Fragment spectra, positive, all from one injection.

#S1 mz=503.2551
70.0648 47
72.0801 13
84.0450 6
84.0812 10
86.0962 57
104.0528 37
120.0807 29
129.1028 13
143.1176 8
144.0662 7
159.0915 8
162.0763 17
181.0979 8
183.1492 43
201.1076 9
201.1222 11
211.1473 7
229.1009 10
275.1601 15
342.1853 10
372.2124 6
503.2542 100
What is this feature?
Fragments with one fitting formula: 162.0763 C6H12NO4+, 159.0915 C10H11N2+, 143.1176 C7H15N2O+, 120.0807 C8H10N+, 86.0962 C5H12N+, 84.0812 C5H10N+, 72.0801 C4H10N+, 70.0648 C4H8N+. Retention time: 347 s.

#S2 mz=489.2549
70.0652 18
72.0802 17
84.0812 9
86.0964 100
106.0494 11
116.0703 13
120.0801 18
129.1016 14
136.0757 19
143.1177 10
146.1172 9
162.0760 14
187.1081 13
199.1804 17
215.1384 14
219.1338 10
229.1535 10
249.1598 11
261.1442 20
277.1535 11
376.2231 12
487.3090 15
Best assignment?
Fragments with one fitting formula: 162.0760 C6H12NO4+, 146.1172 C7H16NO2+, 143.1177 C7H15N2O+, 136.0757 C8H10NO+, 120.0801 C8H10N+, 116.0703 C5H10NO2+, 106.0494 C3H8NO3+, 86.0964 C5H12N+, 84.0812 C5H10N+, 72.0802 C4H10N+, 70.0652 C4H8N+. Retention time: 352 s.

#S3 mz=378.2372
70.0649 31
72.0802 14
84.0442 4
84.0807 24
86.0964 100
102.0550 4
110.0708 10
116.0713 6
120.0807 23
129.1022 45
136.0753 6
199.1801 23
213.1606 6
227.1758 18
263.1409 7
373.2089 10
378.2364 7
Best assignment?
Fragments with one fitting formula: 136.0753 C8H10NO+, 129.1022 C6H13N2O+, 120.0807 C8H10N+, 110.0708 C5H8N3+, 86.0964 C5H12N+, 84.0807 C5H10N+, 72.0802 C4H10N+, 70.0649 C4H8N+. Retention time: 322 s.

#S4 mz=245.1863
69.0696 4 C5H9+
70.0651 9 C4H8N+
84.0440 10 C4H6NO+
84.0804 14 C5H10N+
86.0962 100 C5H12N+
87.1000 6
103.0538 4
120.0808 10 C8H10N+
129.1024 4 C6H13N2O+
132.1015 6 C6H14NO2+
154.0737 5
197.1276 5 C10H17N2O2+ (C2H8O lost)
225.1254 3
245.1855 10 precursor
What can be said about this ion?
[M+H]+ of C12H24N2O3; a weak lead is H-Leu-Ile-OH, CCC(C)C(NC(=O)C(N)CC(C)C)C(=O)O or something close to it. Likely class: Carboxylic acids and derivatives. Retention time: 152 s.

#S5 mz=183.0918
115.0544 20 C9H7+ (C3H4N2 lost)
142.0655 4 C10H8N+ (C2H3N lost)
183.0919 100 precursor
Best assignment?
[M+H]+ of C12H10N2; a weak lead is Harman, Cc1nccc2c1[nH]c1ccccc12 or something close to it. Retention time: 304 s.
Possible structures for C12H10N2 [M+H]+ (probability): Harman, Cc1nccc2c1[nH]c1ccccc12, p=27%; 2-methyl-1H-benzo[f]benzimidazole, Cc1nc2cc3ccccc3cc2[nH]1, p=10%; 2-methyl-3H-benzo[e]benzimidazole, Cc1nc2c(ccc3ccccc32)[nH]1, p=8%; Marinoquinoline A, Cc1nc2ccccc2c2cc[nH]c12, p=3%; none of these, p=52%

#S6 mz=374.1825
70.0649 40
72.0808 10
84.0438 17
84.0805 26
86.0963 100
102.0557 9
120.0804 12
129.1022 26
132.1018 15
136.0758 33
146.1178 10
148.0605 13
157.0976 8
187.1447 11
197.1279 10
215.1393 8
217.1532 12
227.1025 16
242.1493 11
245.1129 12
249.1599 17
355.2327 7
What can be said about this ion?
Ranked ion formulas (unconfirmed): C18H24N5O4+ (92% of fragment height). Fragments with one fitting formula: 157.0976 C7H13N2O2+, 148.0605 C5H10NO4+, 146.1178 C7H16NO2+, 136.0758 C8H10NO+, 132.1018 C6H14NO2+, 129.1022 C6H13N2O+, 120.0804 C8H10N+, 86.0963 C5H12N+, 84.0805 C5H10N+, 84.0438 C4H6NO+, 72.0808 C4H10N+, 70.0649 C4H8N+. Retention time: 313 s.

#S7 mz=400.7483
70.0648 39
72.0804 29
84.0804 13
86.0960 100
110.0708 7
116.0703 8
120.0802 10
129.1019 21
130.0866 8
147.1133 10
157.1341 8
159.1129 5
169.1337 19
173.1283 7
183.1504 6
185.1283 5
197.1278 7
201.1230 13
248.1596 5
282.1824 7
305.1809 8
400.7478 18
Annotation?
Fragments with one fitting formula: 173.1283 C8H17N2O2+, 169.1337 C9H17N2O+, 159.1129 C7H15N2O2+, 147.1133 C6H15N2O2+, 130.0866 C6H12NO2+, 129.1019 C6H13N2O+, 120.0802 C8H10N+, 116.0703 C5H10NO2+, 110.0708 C5H8N3+, 86.0960 C5H12N+, 84.0804 C5H10N+, 72.0804 C4H10N+, 70.0648 C4H8N+. Retention time: 307 s.

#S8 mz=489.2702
70.0649 42 C4H8N+
72.0805 11 C4H10N+
84.0443 7 C4H6NO+
84.0812 13 C5H10N+
86.0963 100 C5H12N+
116.0705 10 C5H10NO2+
120.0811 20 C8H10N+
129.1018 16 C6H13N2O+
136.0757 28 C8H10NO+
143.1174 11 C7H15N2O+
146.1181 11 C7H16NO2+
183.1499 7 C10H19N2O+
185.1646 7 C10H21N2O+
187.1072 20 C8H15N2O3+
199.1801 11 C11H23N2O+
211.1447 7
215.1025 8 C9H15N2O4+
229.1547 16 C11H21N2O3+
233.1287 17 C13H17N2O2+
261.1431 15
343.1629 8 C17H24N2NaO4+
489.2700 31 precursor
Which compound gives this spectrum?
Tentative composition C23H38N4NaO6+. This ion alone may not settle the call. Retention time: 345 s.

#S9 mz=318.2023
70.0647 51 C4H8N+
72.0804 62 C4H10N+
84.0445 18 C4H6NO+
84.0805 39 C5H10N+
86.0962 100 C5H12N+
87.0555 13 C3H7N2O+
87.0995 8
102.0547 7 C4H8NO2+
110.0715 15 C5H8N3+
114.0913 30 C6H12NO+
116.0705 41 C5H10NO2+
117.0735 6
120.0803 25 C8H10N+
129.1019 23 C6H13N2O+
130.0497 7 C5H8NO3+
132.1028 6
143.1177 7 C7H15N2O+
148.0599 6 C5H10NO4+
159.1129 78 C7H15N2O2+
173.1282 24 C8H17N2O2+
187.1075 20 C8H15N2O3+
300.1708 6
What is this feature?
[M+H]+ of C14H27N3O5; a weak lead is Ser-Val-Leu, CC(C)CC(NC(=O)C(NC(=O)C(N)CO)C(C)C)C(=O)O or something close to it. Likely class: Carboxylic acids and derivatives. Retention time: 170 s.
Possible structures for C14H27N3O5 [M+H]+ (probability): Ser-Val-Ile, CCC(C)C(NC(=O)C(NC(=O)C(N)CO)C(C)C)C(=O)O, p=20%; Ser-Val-Leu, CC(C)CC(NC(=O)C(NC(=O)C(N)CO)C(C)C)C(=O)O, p=15%; Ser-Leu-Val, CC(C)CC(NC(=O)C(N)CO)C(=O)NC(C(=O)O)C(C)C, p=7%; none of these, p=58%

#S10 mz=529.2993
70.0650 43 C4H8N+
72.0802 48 C4H10N+
84.0813 13 C5H10N+
86.0961 100 C5H12N+
118.0862 29 C5H12NO2+
120.0801 15 C8H10N+
129.1015 24 C6H13N2O+
157.1339 17 C8H17N2O+
169.1332 19 C9H17N2O+
173.0914 18 C7H13N2O3+
173.1283 13 C8H17N2O2+
183.1498 23 C10H19N2O+
185.1286 17 C9H17N2O2+
185.1656 19 C10H21N2O+
187.1082 36 C8H15N2O3+
197.1294 20
201.1231 17 C9H17N2O3+
211.1441 34 C11H19N2O2+
217.1188 27
229.1195 15 C13H18NaO2+
229.1550 24 C11H21N2O3+
529.3013 21 precursor
What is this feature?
Tentative composition C26H42N4NaO6+. This ion alone may not settle the call. Retention time: 348 s.

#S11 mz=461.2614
70.0651 16 C4H8N+
72.0802 22 C4H10N+
74.0589 8
84.0812 9 C5H10N+
86.0963 100 C5H12N+
110.0709 7 C5H8N3+
120.0811 20 C8H10N+
129.1023 19 C6H13N2O+
132.1017 6 C6H14NO2+
144.0650 12 C6H10NO3+
173.1291 14 C8H17N2O2+
185.1657 7
201.1233 13 C9H17N2O3+
213.1612 7
215.1386 6 C10H19N2O3+
229.1190 8 C10H17N2O4+
233.1500 21 C10H21N2O4+
247.1360 14 C18H17N+•
261.1459 9
330.1664 8 C14H24N3O6+
443.2502 9 C20H35N4O7+ (H2O lost)
461.2598 17 precursor
Best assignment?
C20H37N4O8+; most likely C20H36N4O8 as [M+H]+. No structure assigned. Retention time: 286 s.

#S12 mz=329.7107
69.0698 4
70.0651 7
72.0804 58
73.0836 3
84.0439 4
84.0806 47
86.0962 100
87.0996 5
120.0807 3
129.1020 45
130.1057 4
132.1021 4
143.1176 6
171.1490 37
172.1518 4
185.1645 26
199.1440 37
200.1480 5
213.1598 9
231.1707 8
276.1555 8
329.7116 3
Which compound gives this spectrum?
Fragments with one fitting formula: 129.1020 C6H13N2O+, 86.0962 C5H12N+, 84.0806 C5H10N+, 72.0804 C4H10N+, 70.0651 C4H8N+. Retention time: 290 s.

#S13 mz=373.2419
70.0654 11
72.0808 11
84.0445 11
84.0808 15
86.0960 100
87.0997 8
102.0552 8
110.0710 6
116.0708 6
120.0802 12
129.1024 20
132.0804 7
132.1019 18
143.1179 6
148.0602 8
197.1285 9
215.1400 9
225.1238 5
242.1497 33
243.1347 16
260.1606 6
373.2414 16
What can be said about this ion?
Fragments with one fitting formula: 143.1179 C7H15N2O+, 132.1019 C6H14NO2+, 132.0804 C9H10N+, 129.1024 C6H13N2O+, 120.0802 C8H10N+, 116.0708 C5H10NO2+, 110.0710 C5H8N3+, 102.0552 C4H8NO2+, 86.0960 C5H12N+, 84.0808 C5H10N+, 84.0445 C4H6NO+, 72.0808 C4H10N+, 70.0654 C4H8N+. Retention time: 323 s.

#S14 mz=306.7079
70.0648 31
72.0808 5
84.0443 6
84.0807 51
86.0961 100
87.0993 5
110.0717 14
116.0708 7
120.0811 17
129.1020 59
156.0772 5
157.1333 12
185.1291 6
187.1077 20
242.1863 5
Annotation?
Fragments with one fitting formula: 86.0961 C5H12N+, 84.0807 C5H10N+, 84.0443 C4H6NO+, 72.0808 C4H10N+, 70.0648 C4H8N+. Retention time: 275 s.

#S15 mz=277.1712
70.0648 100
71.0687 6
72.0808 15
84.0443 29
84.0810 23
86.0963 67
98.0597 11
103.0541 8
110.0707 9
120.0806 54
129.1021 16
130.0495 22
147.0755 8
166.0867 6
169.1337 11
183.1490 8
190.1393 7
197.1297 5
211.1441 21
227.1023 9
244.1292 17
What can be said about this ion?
Ranked ion formulas (unconfirmed): C19H21N2+ (43% of fragment height). Fragments with one fitting formula: 169.1337 C9H17N2O+, 120.0806 C8H10N+, 103.0541 C8H7+, 86.0963 C5H12N+, 84.0810 C5H10N+, 72.0808 C4H10N+, 70.0648 C4H8N+. Retention time: 300 s.

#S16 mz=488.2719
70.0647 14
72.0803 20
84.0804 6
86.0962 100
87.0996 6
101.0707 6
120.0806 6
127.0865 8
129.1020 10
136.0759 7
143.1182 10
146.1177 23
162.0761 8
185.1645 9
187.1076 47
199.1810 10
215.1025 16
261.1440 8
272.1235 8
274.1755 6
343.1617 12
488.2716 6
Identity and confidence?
Ranked ion formulas (unconfirmed): C21H38N5O8+ (100% of fragment height). Fragments with one fitting formula: 162.0761 C6H12NO4+, 146.1177 C7H16NO2+, 143.1182 C7H15N2O+, 136.0759 C8H10NO+, 129.1020 C6H13N2O+, 127.0865 C6H11N2O+, 120.0806 C8H10N+, 101.0707 C4H9N2O+, 86.0962 C5H12N+, 84.0804 C5H10N+, 72.0803 C4H10N+, 70.0647 C4H8N+. Retention time: 350 s.

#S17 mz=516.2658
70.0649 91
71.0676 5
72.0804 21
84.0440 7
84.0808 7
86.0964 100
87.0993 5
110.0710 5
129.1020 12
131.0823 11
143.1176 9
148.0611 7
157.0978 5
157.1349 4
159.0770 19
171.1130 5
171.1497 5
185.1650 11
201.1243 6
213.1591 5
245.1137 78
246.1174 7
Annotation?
Fragments with one fitting formula: 143.1176 C7H15N2O+, 129.1020 C6H13N2O+, 110.0710 C5H8N3+, 86.0964 C5H12N+, 84.0808 C5H10N+, 84.0440 C4H6NO+, 72.0804 C4H10N+, 70.0649 C4H8N+. Retention time: 241 s.

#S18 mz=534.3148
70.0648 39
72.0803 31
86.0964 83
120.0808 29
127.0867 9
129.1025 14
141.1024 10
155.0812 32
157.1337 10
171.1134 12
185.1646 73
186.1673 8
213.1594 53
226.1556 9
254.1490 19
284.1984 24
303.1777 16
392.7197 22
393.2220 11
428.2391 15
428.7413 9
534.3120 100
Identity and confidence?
Fragments with one fitting formula: 157.1337 C8H17N2O+, 155.0812 C7H11N2O2+, 141.1024 C7H13N2O+, 129.1025 C6H13N2O+, 127.0867 C6H11N2O+, 120.0808 C8H10N+, 86.0964 C5H12N+, 72.0803 C4H10N+, 70.0648 C4H8N+. Retention time: 336 s.

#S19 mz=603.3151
70.0650 35 C4H8N+
72.0811 6 C4H10N+
86.0961 7 C5H12N+
129.1019 5 C6H13N2O+
130.0502 6 C5H8NO3+
136.0754 17 C8H10NO+
147.0765 32 C5H11N2O3+
169.1333 23 C9H17N2O+
170.1369 4
197.1280 24 C10H17N2O2+
217.1176 7 C9H17N2O4+
226.1188 5 C10H16N3O3+
227.1026 9 C10H15N2O4+
233.1297 12
244.1294 100 C10H18N3O4+
245.1320 11
261.1248 7
601.7756 9
603.3129 94 precursor
What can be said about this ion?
Likely CC(C)C(N)C(=O)N1CCCC1C(=O)NC(Cc1ccc(O)cc1)C(=O)N1CCCC1C(=O)NC(CCC(N)=O)C(=O)O or a close isomer (C29H42N6O8, [M+H]+). Likely class: Polypeptides. Retention time: 262 s.
Possible structures for C29H42N6O8 [M+H]+ (probability): CC(C)C(N)C(=O)N1CCCC1C(=O)NC(Cc1ccc(O)cc1)C(=O)N1CCCC1C(=O)NC(CCC(N)=O)C(=O)O, p=78%; none of these, p=22%

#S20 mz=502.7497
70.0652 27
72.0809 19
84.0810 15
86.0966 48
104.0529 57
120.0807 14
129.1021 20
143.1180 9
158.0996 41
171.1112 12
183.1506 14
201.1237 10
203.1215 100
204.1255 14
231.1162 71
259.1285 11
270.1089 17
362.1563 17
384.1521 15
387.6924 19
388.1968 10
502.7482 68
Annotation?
Fragments with one fitting formula: 143.1180 C7H15N2O+, 129.1021 C6H13N2O+, 120.0807 C8H10N+, 86.0966 C5H12N+, 84.0810 C5H10N+, 72.0809 C4H10N+, 70.0652 C4H8N+. Retention time: 339 s.

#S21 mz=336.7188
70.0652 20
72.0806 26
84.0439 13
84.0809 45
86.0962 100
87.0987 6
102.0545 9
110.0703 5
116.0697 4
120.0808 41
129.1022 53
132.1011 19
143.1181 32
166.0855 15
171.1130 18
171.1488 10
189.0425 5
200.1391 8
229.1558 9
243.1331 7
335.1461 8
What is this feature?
Fragments with one fitting formula: 129.1022 C6H13N2O+, 120.0808 C8H10N+, 102.0545 C4H8NO2+, 86.0962 C5H12N+, 84.0809 C5H10N+, 84.0439 C4H6NO+, 72.0806 C4H10N+, 70.0652 C4H8N+. Retention time: 347 s.

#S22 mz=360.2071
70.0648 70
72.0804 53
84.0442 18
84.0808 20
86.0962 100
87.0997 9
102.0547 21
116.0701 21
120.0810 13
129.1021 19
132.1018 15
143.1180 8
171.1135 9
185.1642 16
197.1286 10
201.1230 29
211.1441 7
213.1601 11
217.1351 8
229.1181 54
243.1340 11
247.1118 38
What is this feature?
Fragments with one fitting formula: 143.1180 C7H15N2O+, 132.1018 C6H14NO2+, 129.1021 C6H13N2O+, 120.0810 C8H10N+, 116.0701 C5H10NO2+, 102.0547 C4H8NO2+, 86.0962 C5H12N+, 84.0808 C5H10N+, 84.0442 C4H6NO+, 72.0804 C4H10N+, 70.0648 C4H8N+. Retention time: 264 s.

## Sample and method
Sample origin: Vibrio coralliilyticus
Mass spectrometer: impact II
Study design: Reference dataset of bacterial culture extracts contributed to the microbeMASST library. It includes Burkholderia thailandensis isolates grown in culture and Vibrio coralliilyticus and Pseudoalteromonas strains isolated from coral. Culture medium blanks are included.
Extract: dried (lyophilized) material
Material: bacterial culture from coral isolate
Tags: microbeMAAST, Burkholderia, Virbrio
